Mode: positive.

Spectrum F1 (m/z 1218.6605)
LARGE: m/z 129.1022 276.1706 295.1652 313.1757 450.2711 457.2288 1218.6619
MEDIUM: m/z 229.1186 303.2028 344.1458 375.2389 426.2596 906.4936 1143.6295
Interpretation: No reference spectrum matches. No confident formula. Neutral losses: C2H5NO2 to 1143.6295. Eluted at 4.4 min.

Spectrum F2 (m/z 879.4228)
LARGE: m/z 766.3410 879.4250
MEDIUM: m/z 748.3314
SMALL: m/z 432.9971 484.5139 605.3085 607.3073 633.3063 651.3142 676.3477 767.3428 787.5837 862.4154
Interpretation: Tentative composition C41H60N8NaO12+. Eluted at 4.6 min.

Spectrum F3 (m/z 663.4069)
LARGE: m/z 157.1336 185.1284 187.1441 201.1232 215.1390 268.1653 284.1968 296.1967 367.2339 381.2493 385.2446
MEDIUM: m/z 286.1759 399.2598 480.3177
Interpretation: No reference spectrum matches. No confident formula. Small ions: 157.1336 C8H17N2O+. Eluted at 4.6 min.

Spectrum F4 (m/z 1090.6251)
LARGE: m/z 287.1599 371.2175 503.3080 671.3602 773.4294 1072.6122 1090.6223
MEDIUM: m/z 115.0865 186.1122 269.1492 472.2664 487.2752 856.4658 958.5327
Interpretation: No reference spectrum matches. No confident formula. Neutral losses: H2O to 1072.6122. Small ions: 115.0865 C5H11N2O+. Eluted at 4.6 min.

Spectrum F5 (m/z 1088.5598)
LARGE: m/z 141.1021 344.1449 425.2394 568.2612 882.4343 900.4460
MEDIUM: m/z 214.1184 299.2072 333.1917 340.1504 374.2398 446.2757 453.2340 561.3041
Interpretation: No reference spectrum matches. No confident formula. Eluted at 4.2 min.

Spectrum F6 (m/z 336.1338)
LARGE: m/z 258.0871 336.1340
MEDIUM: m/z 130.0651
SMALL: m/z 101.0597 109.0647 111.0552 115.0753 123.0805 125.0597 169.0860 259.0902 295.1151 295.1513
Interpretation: Tentative composition C19H18N3O3+. Eluted at 5.2 min.
Ranked candidates for C19H17N3O3 [M+H]+: 38% CN1C(=O)NC(c2ccccc2)C2=C1CN(c1ccc(O)cc1)C2=O; 4% NC(=O)NN=C(C=Cc1ccccc1)CC1OC(=O)c2ccccc21; 58% not listed
Peak formulas, by exact mass: 336.1340: C19H18N3O3+ precursor; 258.0871: C13H12N3O3+ (loss of C6H6); 169.0860: C9H13O3+; 130.0651: C9H8N+; 125.0597: C7H9O2+; 123.0805: C8H11O+; 115.0753: C6H11O2+; 111.0552: C5H7N2O+; 101.0597: C5H9O2+

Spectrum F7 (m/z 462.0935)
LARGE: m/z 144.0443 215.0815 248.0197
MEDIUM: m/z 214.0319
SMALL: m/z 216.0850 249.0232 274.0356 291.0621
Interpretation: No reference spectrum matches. Tentative formulas, best first: C13H25N3O11PS+ 0.35; C24H20N3O3S2+ 0.26. Eluted at 6.4 min.

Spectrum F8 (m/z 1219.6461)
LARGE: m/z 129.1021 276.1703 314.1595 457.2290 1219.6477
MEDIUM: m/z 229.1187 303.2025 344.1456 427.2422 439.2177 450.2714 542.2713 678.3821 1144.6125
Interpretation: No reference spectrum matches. No confident formula. Neutral losses: C2H5NO2 to 1144.6125. Eluted at 4.5 min.

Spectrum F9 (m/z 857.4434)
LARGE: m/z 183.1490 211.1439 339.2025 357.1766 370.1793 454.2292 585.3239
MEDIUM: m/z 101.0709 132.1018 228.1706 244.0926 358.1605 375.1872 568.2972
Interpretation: Tentative composition C41H61N8O12+. This ion alone may not settle the call. Eluted at 4.6 min.
Peak formulas, by exact mass: 568.2972: C26H42N5O9+; 244.0926: C9H14N3O5+; 228.1706: C11H22N3O2+; 211.1439: C11H19N2O2+; 183.1490: C10H19N2O+; 132.1018: C6H14NO2+; 101.0709: C4H9N2O+

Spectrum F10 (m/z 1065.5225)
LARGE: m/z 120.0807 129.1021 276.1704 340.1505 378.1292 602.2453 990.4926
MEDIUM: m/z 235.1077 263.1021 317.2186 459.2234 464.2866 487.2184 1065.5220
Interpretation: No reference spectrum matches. No confident formula. Neutral losses: C2H5NO2 to 990.4926. Small ions: 120.0807 C8H10N+. Eluted at 4.3 min.

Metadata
Sample origin: Streptomyces sp.
MS platform: Q Exactive
Extract: methanol
Time: 14 days
Method: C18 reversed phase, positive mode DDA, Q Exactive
Material: culture extract
Medium: ISP-2 agar
Project: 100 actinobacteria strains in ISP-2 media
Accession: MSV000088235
